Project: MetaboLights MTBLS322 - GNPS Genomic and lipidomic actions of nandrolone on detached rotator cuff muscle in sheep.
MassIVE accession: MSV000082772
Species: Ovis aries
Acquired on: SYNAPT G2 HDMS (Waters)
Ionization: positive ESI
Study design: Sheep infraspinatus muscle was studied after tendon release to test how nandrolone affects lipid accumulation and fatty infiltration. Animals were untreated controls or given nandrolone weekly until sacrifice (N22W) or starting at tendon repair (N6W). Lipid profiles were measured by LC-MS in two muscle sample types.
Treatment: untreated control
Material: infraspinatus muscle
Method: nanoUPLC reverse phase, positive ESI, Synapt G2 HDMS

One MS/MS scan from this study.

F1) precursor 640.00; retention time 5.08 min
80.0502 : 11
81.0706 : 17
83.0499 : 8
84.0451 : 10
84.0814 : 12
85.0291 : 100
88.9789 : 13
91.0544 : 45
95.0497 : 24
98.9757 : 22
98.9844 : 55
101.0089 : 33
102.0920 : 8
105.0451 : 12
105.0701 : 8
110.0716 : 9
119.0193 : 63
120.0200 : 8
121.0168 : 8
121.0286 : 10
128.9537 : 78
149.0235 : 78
Likely inorganic or metal-containing ion. This scan alone may not settle the call. (p = 0.78)
